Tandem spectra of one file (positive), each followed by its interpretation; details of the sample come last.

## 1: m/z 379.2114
57.071	138	C4H9+
74.097	999
95.086	171	C7H11+
105.070	131	C8H9+
107.086	119	C8H11+
119.086	132	C9H11+
121.101	185
125.060	160	C7H9O2+
133.101	123
135.117	134	C10H15+
145.101	171	C11H13+
147.117	156	C11H15+
159.117	144	C12H15+
161.132	189	C12H17+
175.112	201	C12H15O+
175.148	184	C13H19+
301.179	127
306.183	123	C18H26O4+•
Result: C21H31O6+; most likely C21H30O6 as [M+H]+. No structure assigned. Confidence 0.86. tR 7.0 min.

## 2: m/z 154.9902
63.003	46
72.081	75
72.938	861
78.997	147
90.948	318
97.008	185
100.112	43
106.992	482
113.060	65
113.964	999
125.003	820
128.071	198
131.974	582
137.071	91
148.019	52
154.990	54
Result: Reads as iron adduct ion (FeC4H7N2O+). Confidence 0.90. tR 7.1 min.

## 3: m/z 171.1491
55.055	141	C4H7+
57.034	465	C3H5O+
72.045	838	C3H6NO+ (loss of C6H13N)
83.086	206	C6H11+ (loss of C3H8N2O)
89.071	999	C3H9N2O+ (loss of C6H10)
90.904	117
100.112	68	C6H14N+ (loss of C3H5NO)
118.065	71
122.020	134
131.086	129
131.930	151
132.081	269
143.086	145
146.082	244
148.977	73
149.940	272
150.014	245
171.149	819	C9H19N2O+ (precursor)
Result: C9H19N2O+; most likely C9H18N2O as [M+H]+. No structure assigned. Confidence 0.72. tR 7.2 min.

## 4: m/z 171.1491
55.055	127	C4H7+
57.034	570	C3H5O+
72.045	916	C3H6NO+ (loss of C6H13N)
83.086	229	C6H11+ (loss of C3H8N2O)
89.071	999	C3H9N2O+ (loss of C6H10)
90.903	128
100.112	69	C6H14N+ (loss of C3H5NO)
122.019	191
131.085	150
131.930	129
132.065	67
132.081	300
145.101	62
146.081	325
148.978	105
149.940	276
150.014	239
171.149	821	C9H19N2O+ (precursor)
Result: C9H19N2O+; most likely C9H18N2O as [M+H]+. No structure assigned. Confidence 0.72. tR 7.1 min.

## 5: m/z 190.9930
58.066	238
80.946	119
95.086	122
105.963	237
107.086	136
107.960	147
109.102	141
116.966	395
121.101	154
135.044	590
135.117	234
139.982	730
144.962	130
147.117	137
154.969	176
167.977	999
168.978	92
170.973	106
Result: Reads as inorganic or metal-containing ion. Confidence 0.80. tR 7.1 min.

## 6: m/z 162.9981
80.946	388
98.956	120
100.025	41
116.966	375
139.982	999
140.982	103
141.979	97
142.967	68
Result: Reads as inorganic or metal-containing ion. Confidence 0.80. tR 7.2 min.

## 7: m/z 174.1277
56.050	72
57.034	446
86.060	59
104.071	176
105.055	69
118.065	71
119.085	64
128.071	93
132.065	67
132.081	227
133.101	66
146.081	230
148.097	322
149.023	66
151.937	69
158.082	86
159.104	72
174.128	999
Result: Ion formula probably C12H16N+. tR 7.1 min.

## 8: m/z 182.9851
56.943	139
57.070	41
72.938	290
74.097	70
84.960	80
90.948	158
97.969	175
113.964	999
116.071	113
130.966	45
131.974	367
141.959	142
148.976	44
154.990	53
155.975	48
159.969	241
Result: Reads as inorganic or metal-containing ion. Confidence 0.80. tR 7.1 min.

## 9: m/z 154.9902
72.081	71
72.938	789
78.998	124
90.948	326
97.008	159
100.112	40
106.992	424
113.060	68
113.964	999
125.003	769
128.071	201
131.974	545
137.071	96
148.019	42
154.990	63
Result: Reads as iron adduct ion (FeC4H7N2O+). Confidence 0.90. tR 7.2 min.

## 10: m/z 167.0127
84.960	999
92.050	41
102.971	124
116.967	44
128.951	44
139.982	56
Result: Reads as inorganic or metal-containing ion. Confidence 0.80. tR 7.2 min.

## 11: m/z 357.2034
57.071	31	C4H9+
67.055	15	C5H7+
74.097	183
85.065	47	C5H9O+
90.977	20
95.085	22	C7H11+
121.101	16
123.080	17	C8H11O+
133.101	17
145.101	26	C11H13+
171.116	25	C13H15+
253.192	23
255.175	25	C18H23O+
299.165	17
299.201	26	C20H27O2+ (loss of H3NaO2)
357.203	999	C20H30NaO4+ (precursor)
Result: C20H30NaO4+; most likely C20H30O4 as [M+Na]+. No structure assigned. This scan alone may not settle the call. Confidence 0.93. tR 7.1 min.

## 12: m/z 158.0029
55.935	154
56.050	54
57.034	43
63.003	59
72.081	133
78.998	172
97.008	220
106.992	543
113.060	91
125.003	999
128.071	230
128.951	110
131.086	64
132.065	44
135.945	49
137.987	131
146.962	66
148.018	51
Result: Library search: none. Formula: undetermined. tR 7.2 min.

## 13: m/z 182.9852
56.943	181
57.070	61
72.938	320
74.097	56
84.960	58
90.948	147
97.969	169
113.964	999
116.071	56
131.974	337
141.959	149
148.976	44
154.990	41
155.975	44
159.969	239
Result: Reads as inorganic or metal-containing ion. Confidence 0.80. tR 7.2 min.

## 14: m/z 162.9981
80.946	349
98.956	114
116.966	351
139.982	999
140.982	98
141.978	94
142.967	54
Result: Reads as inorganic or metal-containing ion. Confidence 0.80. tR 7.1 min.

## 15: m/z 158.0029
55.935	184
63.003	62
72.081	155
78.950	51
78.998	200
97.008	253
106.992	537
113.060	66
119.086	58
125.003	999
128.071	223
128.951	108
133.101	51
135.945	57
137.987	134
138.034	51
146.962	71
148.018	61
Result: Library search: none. Formula: undetermined. tR 7.1 min.

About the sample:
Source given for the study: environmental samples
Mass spectrometer: Q Exactive HF
Preparation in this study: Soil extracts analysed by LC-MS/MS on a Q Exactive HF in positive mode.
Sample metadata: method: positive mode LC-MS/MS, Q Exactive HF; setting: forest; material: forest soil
Study: Tuebingen Forest Soil Meta-Metabolome
Tags: Soil, Meta-Metabolome
MassIVE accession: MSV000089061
